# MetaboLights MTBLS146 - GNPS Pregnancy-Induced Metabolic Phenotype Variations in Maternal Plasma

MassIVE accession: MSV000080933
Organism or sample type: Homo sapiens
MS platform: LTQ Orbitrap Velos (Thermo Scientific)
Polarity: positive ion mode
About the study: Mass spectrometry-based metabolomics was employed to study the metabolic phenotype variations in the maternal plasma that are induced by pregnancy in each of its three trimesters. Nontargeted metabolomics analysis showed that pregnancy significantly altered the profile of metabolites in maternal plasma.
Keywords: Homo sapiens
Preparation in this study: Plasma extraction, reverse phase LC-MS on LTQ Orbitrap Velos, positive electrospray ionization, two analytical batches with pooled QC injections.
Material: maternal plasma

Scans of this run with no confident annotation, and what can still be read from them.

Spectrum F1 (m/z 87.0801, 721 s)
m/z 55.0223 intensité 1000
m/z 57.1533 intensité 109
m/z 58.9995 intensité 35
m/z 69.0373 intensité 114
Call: Ion formula probably C5H11O+. A better scan would help confirm this. Some main peaks are unassigned, so the spectrum may be mixed.

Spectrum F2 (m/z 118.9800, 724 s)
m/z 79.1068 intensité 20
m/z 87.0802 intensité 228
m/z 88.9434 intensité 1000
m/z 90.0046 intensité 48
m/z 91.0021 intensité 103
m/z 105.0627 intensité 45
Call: Reads as inorganic or metal-containing ion. A better scan would help confirm this.

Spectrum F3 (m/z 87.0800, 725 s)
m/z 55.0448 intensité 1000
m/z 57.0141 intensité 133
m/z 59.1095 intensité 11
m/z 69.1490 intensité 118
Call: Ion formula probably C5H11O+. A better scan would help confirm this. Some main peaks are unassigned, so the spectrum may be mixed.

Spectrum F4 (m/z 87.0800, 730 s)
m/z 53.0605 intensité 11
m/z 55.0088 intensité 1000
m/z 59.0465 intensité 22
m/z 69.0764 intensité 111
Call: Ion formula probably C5H11O+. A better scan would help confirm this. Some main peaks are unassigned, so the spectrum may be mixed.

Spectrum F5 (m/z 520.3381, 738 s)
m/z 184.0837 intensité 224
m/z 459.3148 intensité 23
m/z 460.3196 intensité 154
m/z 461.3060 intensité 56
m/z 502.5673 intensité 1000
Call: Ion formula probably C26H51NO7P+. A better scan would help confirm this. Some main peaks are unassigned, so the spectrum may be mixed.

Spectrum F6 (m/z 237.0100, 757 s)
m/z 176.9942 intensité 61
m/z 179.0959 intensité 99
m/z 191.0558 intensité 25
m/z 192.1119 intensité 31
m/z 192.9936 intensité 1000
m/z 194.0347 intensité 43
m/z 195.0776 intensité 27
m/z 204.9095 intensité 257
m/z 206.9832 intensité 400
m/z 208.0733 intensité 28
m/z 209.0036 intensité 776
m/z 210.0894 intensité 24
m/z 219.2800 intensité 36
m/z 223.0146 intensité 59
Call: Reads as inorganic or metal-containing ion. A better scan would help confirm this.

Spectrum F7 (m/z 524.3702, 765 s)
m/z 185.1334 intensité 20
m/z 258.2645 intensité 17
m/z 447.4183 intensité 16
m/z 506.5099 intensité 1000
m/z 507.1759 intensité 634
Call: Ion formula probably C26H55NO7P+. A better scan would help confirm this. Some main peaks are unassigned, so the spectrum may be mixed.

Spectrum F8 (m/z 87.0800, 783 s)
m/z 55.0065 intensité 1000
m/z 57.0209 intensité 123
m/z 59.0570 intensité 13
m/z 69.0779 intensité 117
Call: Ion formula probably C5H11O+. A better scan would help confirm this. Some main peaks are unassigned, so the spectrum may be mixed.

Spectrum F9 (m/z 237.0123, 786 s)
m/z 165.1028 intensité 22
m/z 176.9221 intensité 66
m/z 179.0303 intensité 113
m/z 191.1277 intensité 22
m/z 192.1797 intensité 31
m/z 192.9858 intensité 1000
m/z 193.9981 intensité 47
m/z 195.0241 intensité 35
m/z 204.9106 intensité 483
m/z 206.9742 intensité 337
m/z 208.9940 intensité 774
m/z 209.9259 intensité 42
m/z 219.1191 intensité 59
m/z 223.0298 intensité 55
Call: Reads as inorganic or metal-containing ion. A better scan would help confirm this.

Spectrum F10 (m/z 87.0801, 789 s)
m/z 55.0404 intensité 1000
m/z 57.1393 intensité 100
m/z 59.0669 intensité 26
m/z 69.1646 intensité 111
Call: Ion formula probably C5H11O+. A better scan would help confirm this. Some main peaks are unassigned, so the spectrum may be mixed.

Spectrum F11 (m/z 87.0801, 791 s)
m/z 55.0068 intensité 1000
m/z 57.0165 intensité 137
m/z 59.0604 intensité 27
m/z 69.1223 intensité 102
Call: Ion formula C5H11O+; adduct and structure open. A better scan would help confirm this. Some main peaks are unassigned, so the spectrum may be mixed.

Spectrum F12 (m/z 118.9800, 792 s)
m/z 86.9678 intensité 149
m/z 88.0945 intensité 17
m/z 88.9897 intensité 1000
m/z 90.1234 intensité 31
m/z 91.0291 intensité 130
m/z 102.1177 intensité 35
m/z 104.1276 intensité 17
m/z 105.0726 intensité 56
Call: Reads as inorganic or metal-containing ion. A better scan would help confirm this.

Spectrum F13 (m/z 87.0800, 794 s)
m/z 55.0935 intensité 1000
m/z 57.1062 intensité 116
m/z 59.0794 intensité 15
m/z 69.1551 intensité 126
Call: Ion formula probably C5H11O+. A better scan would help confirm this. Some main peaks are unassigned, so the spectrum may be mixed.

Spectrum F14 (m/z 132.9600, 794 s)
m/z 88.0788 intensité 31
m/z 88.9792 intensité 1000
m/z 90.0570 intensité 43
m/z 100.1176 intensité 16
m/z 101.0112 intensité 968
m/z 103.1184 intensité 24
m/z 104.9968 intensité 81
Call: Reads as inorganic or metal-containing ion. A better scan would help confirm this.

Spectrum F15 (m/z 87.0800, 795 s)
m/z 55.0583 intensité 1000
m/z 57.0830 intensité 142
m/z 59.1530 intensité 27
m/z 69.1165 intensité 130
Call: Ion formula C5H11O+; adduct and structure open. A better scan would help confirm this. Some main peaks are unassigned, so the spectrum may be mixed.
